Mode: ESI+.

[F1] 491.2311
117.0134 74
147.0186 26
165.0307 68 = C5H10O4P+
183.0425 146
195.0290 38
229.0027 327 = C5H11O6P2+
297.2405 70
379.1053 77 = C15H25O7P2+
435.1697 999 = C19H33O7P2+
491.2258 133
Result: Tentative composition C23H41O7P2+. tR 2.1 min.

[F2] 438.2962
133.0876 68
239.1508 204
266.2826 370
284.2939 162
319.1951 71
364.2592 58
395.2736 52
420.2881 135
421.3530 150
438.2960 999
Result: Composition C21H45NO6P+; not identified further. A better scan would help confirm this. tR 2.1 min.

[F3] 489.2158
147.0204 149 = C5H8O3P+
175.0154 35
241.0620 36
244.9959 27
321.0290 440 = C11H15O7P2+
377.0915 999 = C15H23O7P2+
433.1529 837 = C19H31O7P2+
489.2167 562 = C23H39O7P2+ precursor
Result: Tentative composition C23H39O7P2+. Another ion of the same compound would help confirm this. tR 2.2 min.

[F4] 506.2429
147.0206 99 = C5H8O3P+
223.0518 42 = C11H12O3P+
271.2057 34
279.1147 54 = C15H20O3P+
321.0286 398 = C11H15O7P2+
335.1761 106
377.0915 999 = C15H23O7P2+
433.1536 925 = C19H31O7P2+
489.2159 778 = C23H39O7P2+
506.2422 175 = C23H42NO7P2+ precursor
Result: C23H42NO7P2+; most likely C23H38O7P2 as [M+NH4]+. No structure assigned. tR 2.2 min.
Candidates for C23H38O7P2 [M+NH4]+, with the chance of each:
  CC(C)(C)c1cc(C(C)(C)C)c(OP2OCC3(CO2)COP(=O)(O)OC3)c(C(C)(C)C)c1 (in silico) (18%)
  something else (82%)

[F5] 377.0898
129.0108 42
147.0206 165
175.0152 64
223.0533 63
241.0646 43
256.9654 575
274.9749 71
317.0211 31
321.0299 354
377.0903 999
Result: Likely iron adduct ion: FeC17H23NO5+. tR 2.2 min.

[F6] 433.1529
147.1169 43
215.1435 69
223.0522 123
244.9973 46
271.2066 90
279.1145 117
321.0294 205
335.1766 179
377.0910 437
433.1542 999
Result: Neutral losses: C4H8 to 377.0910, H3PO4 to 335.1766. By mass alone: 147.1169 C11H15+. Tentative formulas, best first: C24H27NaO4P+ (score 0.11, explains 93%). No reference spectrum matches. tR 2.2 min.

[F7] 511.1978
104.1094 13
184.0723 53 = C9H12O4+•
185.0760 17
390.9715 13
455.1341 393 = C19H30NaO7P2+
473.1504 13
493.3445 23
511.1968 999 = C23H38NaO7P2+ precursor
Result: C23H38NaO7P2+; most likely C23H38O7P2 as [M+Na]+. No structure assigned. Another ion of the same compound would help confirm this. tR 2.3 min.

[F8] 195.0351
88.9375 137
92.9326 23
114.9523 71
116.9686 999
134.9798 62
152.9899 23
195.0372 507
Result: Reads as inorganic or metal-containing ion. tR 2.3 min.

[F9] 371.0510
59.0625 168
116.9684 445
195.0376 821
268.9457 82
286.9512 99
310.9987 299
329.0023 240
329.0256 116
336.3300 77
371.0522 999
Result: Reads as metal adduct ion. A better scan would help confirm this. tR 2.3 min.

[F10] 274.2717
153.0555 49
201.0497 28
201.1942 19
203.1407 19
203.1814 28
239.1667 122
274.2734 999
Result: Tentative composition C16H36NO2+. A better scan would help confirm this. tR 2.3 min.

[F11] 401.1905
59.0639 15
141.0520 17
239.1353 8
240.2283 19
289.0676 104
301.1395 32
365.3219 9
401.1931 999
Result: Tentative composition C30H25O+. Possibly formed in the source. tR 2.3 min.

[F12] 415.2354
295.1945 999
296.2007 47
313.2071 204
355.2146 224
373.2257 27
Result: Neutral losses: C2H4O2 to 355.2146. Tentative formulas, best first: C19H35N4O4S+ (score 0.14, explains 87%). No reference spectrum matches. tR 2.3 min.

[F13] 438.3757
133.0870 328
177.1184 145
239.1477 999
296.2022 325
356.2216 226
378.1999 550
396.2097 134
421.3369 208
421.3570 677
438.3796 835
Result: Tentative composition C23H52NO6+. A better scan would help confirm this. tR 2.3 min.

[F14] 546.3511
86.0971 11
146.9814 56 = C2H5NaO4P+
195.0405 11
285.2841 6
341.3011 102
363.2900 12
466.4037 7
487.2820 307 = C23H45NaO7P+
505.1898 17
546.3524 999 = C26H54NNaO7P+ precursor
Result: Likely the lipid LPC 18:0 (C26H54NO7P, [M+Na]+). tR 2.4 min.

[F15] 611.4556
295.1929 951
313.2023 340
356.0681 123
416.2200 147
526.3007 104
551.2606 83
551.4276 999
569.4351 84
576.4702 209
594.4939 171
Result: Tentative formulas, best first: C41H59N2O2+ (score 0.12, explains 52%). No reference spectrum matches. tR 2.4 min.

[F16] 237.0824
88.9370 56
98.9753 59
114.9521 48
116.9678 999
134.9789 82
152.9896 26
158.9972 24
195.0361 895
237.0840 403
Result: Likely calcium adduct ion: CaC8H21O3S+. tR 2.4 min.

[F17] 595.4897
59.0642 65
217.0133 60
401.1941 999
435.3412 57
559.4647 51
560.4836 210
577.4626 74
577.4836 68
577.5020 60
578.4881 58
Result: Composition C36H67O6+; not identified further. A better scan would help confirm this. tR 2.5 min.

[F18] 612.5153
279.2307 203 = C18H31O2+
297.2411 76 = C18H33O3+
391.3552 133 = C26H47O2+
405.3747 97 = C27H49O2+
435.3438 119
525.3724 48
559.4706 429 = C36H63O4+
577.4816 999 = C36H65O5+
595.4899 506
612.5126 219
Result: C36H70NO6+; most likely C36H66O6 as [M+NH4]+. No structure assigned. tR 2.5 min.

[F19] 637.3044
337.0252 71
393.0872 77 = C15H23O8P2+
469.1178 43 = C21H27O8P2+
525.1801 226 = C25H35O8P2+
581.2423 727 = C29H43O8P2+
637.3046 999 = C33H51O8P2+ precursor
Result: Tentative composition C33H51O8P2+. Another ion of the same compound would help confirm this. tR 2.7 min.

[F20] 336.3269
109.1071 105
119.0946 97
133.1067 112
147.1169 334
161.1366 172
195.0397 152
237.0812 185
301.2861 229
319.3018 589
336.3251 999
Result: Neutral losses: NH3 to 319.3018. Formula: undetermined. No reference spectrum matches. tR 2.7 min.

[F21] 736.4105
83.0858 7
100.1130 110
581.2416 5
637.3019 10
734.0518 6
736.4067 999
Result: By mass alone: 100.1130 C6H14N+, 83.0858 C6H11+. Formula: undetermined. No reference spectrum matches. tR 2.7 min.

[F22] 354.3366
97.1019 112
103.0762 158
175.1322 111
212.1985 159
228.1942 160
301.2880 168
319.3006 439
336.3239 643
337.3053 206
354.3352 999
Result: Composition C22H44NO2+; not identified further. A better scan would help confirm this. tR 2.8 min.

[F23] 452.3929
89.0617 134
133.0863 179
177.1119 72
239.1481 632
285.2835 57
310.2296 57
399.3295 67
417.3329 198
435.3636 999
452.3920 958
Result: Composition C24H54NO6+; not identified further. A better scan would help confirm this. tR 2.8 min.

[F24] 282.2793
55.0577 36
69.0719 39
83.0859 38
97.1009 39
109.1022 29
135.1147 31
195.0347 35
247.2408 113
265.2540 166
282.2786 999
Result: Composition C18H36NO+; not identified further. tR 2.8 min.

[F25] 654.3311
337.0234 27
393.0853 34
469.1155 21
525.1796 120 = C25H35O8P2+
581.2412 431 = C29H43O8P2+
637.3030 999 = C33H51O8P2+
654.3301 165 = C33H54NO8P2+ precursor
Result: [M+NH4]+ of C33H50O8P2; best candidate, uncertain: CC(C)(C)c1ccc(OP2(=O)OCC3(CO2)COP(=O)(Oc2ccc(C(C)(C)C)cc2C(C)(C)C)OC3)c(C(C)(C)C)c1. tR 2.8 min.
Candidates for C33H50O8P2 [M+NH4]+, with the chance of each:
  CC(C)(C)c1ccc(OP2(=O)OCC3(CO2)COP(=O)(Oc2ccc(C(C)(C)C)cc2C(C)(C)C)OC3)c(C(C)(C)C)c1 (63%)
  something else (37%)

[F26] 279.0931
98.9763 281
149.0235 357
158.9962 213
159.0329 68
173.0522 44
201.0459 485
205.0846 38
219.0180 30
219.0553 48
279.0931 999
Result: [M+H]+ of C18H15OP: Triphenylphosphine oxide, O=P(c1ccccc1)(c1ccccc1)c1ccccc1, or an isomer much like it. tR 2.9 min.

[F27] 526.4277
89.0606 54
104.1066 23
133.0853 122
177.1131 74
184.0739 64 = C9H12O4+•
186.0831 23
221.1393 30
327.2005 309 = C14H31O8+
509.4017 109
526.4288 999 = C27H60NO8+ precursor
Result: C27H60NO8+; most likely C27H56O8 as [M+NH4]+. No structure assigned. Likely class: Organooxygen compounds. tR 2.9 min.

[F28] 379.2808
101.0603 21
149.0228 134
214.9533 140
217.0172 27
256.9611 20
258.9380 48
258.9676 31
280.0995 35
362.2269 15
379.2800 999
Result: Composition C21H40NaO4+; not identified further. Another ion of the same compound would help confirm this. tR 3.0 min.

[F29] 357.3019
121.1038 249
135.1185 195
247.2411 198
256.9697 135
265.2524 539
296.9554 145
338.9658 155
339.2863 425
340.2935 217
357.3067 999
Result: Formula: undetermined. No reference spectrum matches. tR 3.1 min.

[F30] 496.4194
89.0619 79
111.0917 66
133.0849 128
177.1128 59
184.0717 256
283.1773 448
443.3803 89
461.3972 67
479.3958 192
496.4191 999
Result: Neutral losses: NH3 to 479.3958. By mass alone: 111.0917 C6H11N2+. Formula: undetermined. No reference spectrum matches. tR 3.1 min.

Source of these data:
Species: Homo sapiens
Study design: Fasted plasma from bipolar disorder patients and healthy controls was profiled by lipidomics after a 7-day diet journaling period. The aim is to find differences in lipid concentrations between bipolar and control subjects while correcting for diet, age, gender and medication.
This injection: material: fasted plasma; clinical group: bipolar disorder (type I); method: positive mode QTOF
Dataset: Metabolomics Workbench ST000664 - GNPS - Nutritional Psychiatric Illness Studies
